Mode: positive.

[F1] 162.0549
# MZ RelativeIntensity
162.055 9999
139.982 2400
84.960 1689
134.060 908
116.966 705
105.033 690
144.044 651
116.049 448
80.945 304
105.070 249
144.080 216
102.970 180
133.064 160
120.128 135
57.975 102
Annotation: Ion C9H8NO2+, likely [M+H]+ of C9H7NO2; structure open. Observed at 87 s.

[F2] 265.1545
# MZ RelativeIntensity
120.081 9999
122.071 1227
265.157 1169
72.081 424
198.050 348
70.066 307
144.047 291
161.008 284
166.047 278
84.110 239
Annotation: [M+H]+ of C14H20N2O3; probably Phenylalanylvaline, CC(C)C(NC(=O)C(N)Cc1ccccc1)C(=O)O or a near isomer. Likely class: Carboxylic acids and derivatives. Confidence 0.76. Observed at 88 s.
Possible structures for C14H20N2O3 [M+H]+ (probability): Phenylalanylvaline, CC(C)C(NC(=O)C(N)Cc1ccccc1)C(=O)O 0.76 | none of these 0.24
Peak assignments: 265.157 C14H21N2O3+ (precursor) | 120.081 C8H10N+ | 72.081 C4H10N+

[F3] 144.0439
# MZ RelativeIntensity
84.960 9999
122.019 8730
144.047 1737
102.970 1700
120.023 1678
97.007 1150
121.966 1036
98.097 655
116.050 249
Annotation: Tentative composition C9H6NO+. A better scan would help confirm this. Some main peaks are unassigned, so the spectrum may be mixed. Observed at 91 s.

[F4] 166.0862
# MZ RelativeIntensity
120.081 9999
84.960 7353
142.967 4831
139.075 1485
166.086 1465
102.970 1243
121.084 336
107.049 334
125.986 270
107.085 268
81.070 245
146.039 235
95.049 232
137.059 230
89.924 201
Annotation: Tentatively Phenylalanine, NC(Cc1ccccc1)C(=O)O or a related isomer (C9H11NO2, [M+H]+). Some main peaks are unassigned, so the spectrum may be mixed. Observed at 88 s.

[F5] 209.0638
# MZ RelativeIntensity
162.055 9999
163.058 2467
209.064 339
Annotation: Ion C10H10NO4+, likely [M+H]+ of C10H9NO4; structure open. The selected precursor is its M+1 isotope peak. Confidence 0.84. Observed at 92 s.

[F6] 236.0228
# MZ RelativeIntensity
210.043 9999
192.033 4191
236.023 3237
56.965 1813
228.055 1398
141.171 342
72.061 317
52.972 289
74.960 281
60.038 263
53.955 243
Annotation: Likely calcium adduct ion: CaC9H10NO4+. Confidence 0.58. Observed at 89 s.

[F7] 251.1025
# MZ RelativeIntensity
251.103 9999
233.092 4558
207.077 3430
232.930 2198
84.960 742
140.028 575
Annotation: Ion C12H15N2O4+, likely [M+H]+ of C12H14N2O4; structure open. Confidence 0.75. Observed at 92 s.
Possible structures for C12H14N2O4 [M+H]+ (probability): 2-(2-hydroxyethyl)-7,8-dimethoxyphthalazin-1(2H)-one, COc1ccc2cnn(CCO)c(=O)c2c1OC 0.33 | 5-nitro-2-piperidin-1-ylbenzoic acid, O=C(O)c1cc([N+](=O)[O-])ccc1N1CCCCC1 0.03 | none of these 0.64
Peak assignments: 251.103 C12H15N2O4+ (precursor) | 233.092 C12H13N2O3+ | 207.077 C10H11N2O3+

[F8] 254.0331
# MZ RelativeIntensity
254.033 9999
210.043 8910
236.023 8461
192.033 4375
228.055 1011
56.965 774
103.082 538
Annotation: Likely calcium adduct ion: CaC9H12NO5+. Confidence 0.61. Observed at 91 s.

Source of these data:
Organism: Mus musculus
Mass spectrometer: Q Exactive
Preparation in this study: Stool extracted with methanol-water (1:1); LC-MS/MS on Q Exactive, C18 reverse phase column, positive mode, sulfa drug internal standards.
Strain: C57BL/6N
Latitude and longitude as deposited: 42.06 N, 87.67 W
Method: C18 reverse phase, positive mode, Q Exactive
Extract: methanol-water (1:1)
Time: necropsy
Material: stool
Sleep: sleep deprivation
Treatment: MV
Project: ONR Primary - Stool
MassIVE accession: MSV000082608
